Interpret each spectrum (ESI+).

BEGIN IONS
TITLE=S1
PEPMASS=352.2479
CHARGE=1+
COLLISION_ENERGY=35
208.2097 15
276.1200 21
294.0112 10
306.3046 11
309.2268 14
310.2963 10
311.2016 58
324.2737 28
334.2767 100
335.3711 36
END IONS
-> Tentative composition C20H34NO4+. Much of the strong signal is not assigned to this ion. RT = 5431 s

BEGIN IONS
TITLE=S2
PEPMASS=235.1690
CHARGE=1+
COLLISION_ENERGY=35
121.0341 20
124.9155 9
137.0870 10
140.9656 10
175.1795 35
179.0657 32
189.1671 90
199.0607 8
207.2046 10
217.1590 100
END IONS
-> Ion formula C15H23O2+; adduct and structure open. RT = 5433 s

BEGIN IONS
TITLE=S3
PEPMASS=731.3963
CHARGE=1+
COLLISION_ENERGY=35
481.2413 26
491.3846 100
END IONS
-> Candidate ion formulas, none certain: C35H59N2O14+ 0.16. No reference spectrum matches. RT = 5434 s

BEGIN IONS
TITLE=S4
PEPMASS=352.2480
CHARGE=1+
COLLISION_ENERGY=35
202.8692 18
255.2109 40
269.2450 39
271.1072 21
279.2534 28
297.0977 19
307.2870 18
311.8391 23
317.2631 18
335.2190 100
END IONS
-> Tentative composition C20H34NO4+. This scan alone may not settle the call. RT = 5434 s

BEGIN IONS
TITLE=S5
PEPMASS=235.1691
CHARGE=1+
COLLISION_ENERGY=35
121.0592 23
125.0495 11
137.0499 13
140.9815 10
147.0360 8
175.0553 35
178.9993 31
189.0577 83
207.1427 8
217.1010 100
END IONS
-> Ion formula C15H23O2+; adduct and structure open. This scan alone may not settle the call. Much of the strong signal is not assigned to this ion. RT = 5435 s

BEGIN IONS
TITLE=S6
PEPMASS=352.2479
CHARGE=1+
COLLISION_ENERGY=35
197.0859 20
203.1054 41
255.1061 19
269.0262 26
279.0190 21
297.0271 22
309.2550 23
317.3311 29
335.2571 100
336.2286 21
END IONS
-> Tentative composition C20H34NO4+. Much of the strong signal is not assigned to this ion. RT = 5436 s

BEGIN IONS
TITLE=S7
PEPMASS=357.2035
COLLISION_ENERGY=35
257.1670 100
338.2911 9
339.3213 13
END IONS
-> Tentative composition C15H34O7P+. (p = 0.58) The spectrum may be mixed. RT = 5436 s

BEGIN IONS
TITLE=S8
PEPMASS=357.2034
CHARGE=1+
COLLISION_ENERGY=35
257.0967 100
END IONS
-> Tentative composition C20H30NaO4+. This ion alone may not settle the call. Much of the strong signal is not assigned to this ion. RT = 5438 s

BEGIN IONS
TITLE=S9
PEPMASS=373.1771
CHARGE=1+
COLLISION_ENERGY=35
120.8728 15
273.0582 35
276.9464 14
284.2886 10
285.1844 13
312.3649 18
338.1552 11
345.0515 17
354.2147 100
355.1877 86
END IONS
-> Tentative composition C20H30KO4+. This ion alone may not settle the call. Much of the strong signal is not assigned to this ion. RT = 5440 s

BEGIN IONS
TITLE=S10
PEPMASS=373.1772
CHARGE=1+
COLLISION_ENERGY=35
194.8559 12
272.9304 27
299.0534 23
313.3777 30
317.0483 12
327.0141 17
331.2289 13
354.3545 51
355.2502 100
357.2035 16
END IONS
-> Tentative composition C20H30KO4+. This ion alone may not settle the call. Much of the strong signal is not assigned to this ion. RT = 5442 s

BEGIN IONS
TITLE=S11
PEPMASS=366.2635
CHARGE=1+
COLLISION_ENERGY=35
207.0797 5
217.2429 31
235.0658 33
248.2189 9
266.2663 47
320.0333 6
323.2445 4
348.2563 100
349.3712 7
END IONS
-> Tentative composition C21H36NO4+. Much of the strong signal is not assigned to this ion. RT = 5443 s

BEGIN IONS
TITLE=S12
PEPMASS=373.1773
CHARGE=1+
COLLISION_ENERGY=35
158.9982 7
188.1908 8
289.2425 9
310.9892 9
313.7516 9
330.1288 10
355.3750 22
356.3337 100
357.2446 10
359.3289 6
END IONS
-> Tentative composition C20H30KO4+. This ion alone may not settle the call. Much of the strong signal is not assigned to this ion. RT = 5450 s

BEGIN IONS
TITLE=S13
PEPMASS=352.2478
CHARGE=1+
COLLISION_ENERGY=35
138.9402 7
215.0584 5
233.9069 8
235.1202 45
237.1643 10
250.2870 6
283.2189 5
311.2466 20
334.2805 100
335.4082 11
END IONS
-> Tentative composition C20H34NO4+. Much of the strong signal is not assigned to this ion. RT = 5453 s

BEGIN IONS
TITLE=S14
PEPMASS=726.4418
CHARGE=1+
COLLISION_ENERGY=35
297.1349 5
437.4420 4
461.1966 14
493.4073 5
501.5119 6
511.3654 20
529.3511 100 C32H49O6+
547.1121 8
673.4507 13
691.3550 16
END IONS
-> Tentative composition C38H64NO12+. (p = 0.54). RT = 5453 s

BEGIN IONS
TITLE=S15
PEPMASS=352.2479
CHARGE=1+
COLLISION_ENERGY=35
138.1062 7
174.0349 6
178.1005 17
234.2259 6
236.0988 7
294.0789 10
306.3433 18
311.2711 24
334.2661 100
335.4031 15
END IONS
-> Tentative composition C20H34NO4+. This scan alone may not settle the call. Much of the strong signal is not assigned to this ion. RT = 5455 s

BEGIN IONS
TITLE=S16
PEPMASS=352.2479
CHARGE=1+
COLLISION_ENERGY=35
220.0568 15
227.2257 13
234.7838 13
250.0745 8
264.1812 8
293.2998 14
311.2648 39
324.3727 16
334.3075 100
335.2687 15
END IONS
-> Tentative composition C20H34NO4+. Much of the strong signal is not assigned to this ion. RT = 5457 s

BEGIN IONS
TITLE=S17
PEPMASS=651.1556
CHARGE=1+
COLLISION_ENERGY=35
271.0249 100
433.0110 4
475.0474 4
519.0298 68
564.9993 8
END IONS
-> Ion formula C29H31O17+; adduct and structure open. This scan alone may not settle the call. (p = 0.98). RT = 5459 s

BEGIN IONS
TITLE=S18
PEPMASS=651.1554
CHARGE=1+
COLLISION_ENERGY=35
271.1329 100 C17H19O3+
433.0992 4 C17H21O13+
493.3501 5
519.0836 63
565.1072 6
END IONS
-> Ion formula C29H31O17+; adduct and structure open. This scan alone may not settle the call. (p = 0.98). RT = 5467 s

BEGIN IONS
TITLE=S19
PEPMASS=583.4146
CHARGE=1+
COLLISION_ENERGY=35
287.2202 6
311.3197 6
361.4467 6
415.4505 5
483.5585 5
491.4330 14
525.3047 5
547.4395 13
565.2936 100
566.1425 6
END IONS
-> Tentative composition C40H55O3+. This ion alone may not settle the call. Much of the strong signal is not assigned to this ion. RT = 5491 s

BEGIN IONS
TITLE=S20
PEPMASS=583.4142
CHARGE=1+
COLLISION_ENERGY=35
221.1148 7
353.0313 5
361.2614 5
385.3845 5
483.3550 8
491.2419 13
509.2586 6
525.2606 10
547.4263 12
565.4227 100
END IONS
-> Tentative composition C40H55O3+. This ion alone may not settle the call. Much of the strong signal is not assigned to this ion. RT = 5492 s

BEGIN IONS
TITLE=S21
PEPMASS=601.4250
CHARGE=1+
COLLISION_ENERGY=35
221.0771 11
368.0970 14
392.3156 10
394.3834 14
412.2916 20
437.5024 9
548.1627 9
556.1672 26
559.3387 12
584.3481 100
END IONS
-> Tentative composition C40H57O4+. This scan alone may not settle the call. Much of the strong signal is not assigned to this ion. RT = 5498 s

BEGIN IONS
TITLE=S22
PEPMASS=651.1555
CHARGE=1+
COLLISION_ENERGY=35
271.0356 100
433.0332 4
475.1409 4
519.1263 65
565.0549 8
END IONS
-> Ion formula C29H31O17+; adduct and structure open. This scan alone may not settle the call. Much of the strong signal is not assigned to this ion. RT = 5514 s

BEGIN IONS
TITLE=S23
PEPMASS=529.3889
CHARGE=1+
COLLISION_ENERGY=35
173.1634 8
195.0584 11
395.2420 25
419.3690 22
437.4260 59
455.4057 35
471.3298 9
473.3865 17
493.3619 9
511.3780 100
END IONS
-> Tentative composition C33H53O5+. Much of the strong signal is not assigned to this ion. RT = 5516 s

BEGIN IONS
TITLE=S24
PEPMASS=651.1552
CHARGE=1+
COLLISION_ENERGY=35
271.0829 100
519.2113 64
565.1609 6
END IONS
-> Ion formula C29H31O17+; adduct and structure open. This scan alone may not settle the call. RT = 5519 s

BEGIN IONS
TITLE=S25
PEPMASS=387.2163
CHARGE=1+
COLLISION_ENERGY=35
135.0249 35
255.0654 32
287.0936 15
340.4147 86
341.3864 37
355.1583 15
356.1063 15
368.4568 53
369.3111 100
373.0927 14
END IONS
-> Tentative composition C23H31O5+. This scan alone may not settle the call. Much of the strong signal is not assigned to this ion. RT = 5533 s

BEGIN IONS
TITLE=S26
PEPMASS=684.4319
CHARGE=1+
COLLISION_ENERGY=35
255.2573 4
487.3583 100 C34H47O2+
504.3748 7
505.1820 10
624.2422 5
627.6611 7
631.5681 5
647.9511 8
649.0184 21
666.4274 12
END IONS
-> Tentative composition C36H62NO11+. (p = 0.54). RT = 5534 s

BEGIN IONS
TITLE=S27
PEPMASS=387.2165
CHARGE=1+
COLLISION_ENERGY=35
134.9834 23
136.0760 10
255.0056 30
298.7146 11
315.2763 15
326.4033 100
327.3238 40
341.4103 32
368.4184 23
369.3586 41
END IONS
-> Tentative composition C23H31O5+. This scan alone may not settle the call. Much of the strong signal is not assigned to this ion. RT = 5534 s

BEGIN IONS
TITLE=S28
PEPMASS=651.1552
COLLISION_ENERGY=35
271.0097 100 C10H7O9+
433.0255 7 C15H13O15+
519.0765 63 C23H19O14+
END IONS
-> Ion formula C29H31O17+; adduct and structure open. This scan alone may not settle the call. (p = 0.97). RT = 5539 s

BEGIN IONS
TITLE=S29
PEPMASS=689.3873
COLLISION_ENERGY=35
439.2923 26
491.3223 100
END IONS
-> Candidate ion formulas, none certain: C37H54N4NaO7+ 0.11. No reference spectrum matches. RT = 5539 s

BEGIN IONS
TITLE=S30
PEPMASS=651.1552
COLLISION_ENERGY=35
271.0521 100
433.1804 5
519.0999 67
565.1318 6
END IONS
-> Ion formula C29H31O17+; adduct and structure open. This scan alone may not settle the call. RT = 5541 s

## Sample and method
Listed for the study as a whole: Petroselinum crispum, blank sample
MS platform: LTQ-FT (Thermo Fisher Scientific)
Sample: treatment: greenhouse grown, 34S labeled; tissue: shoot; cultivar: Paramount; organism: Petroselinum crispum
Dataset: LC-MS analysis of parsley
Accession: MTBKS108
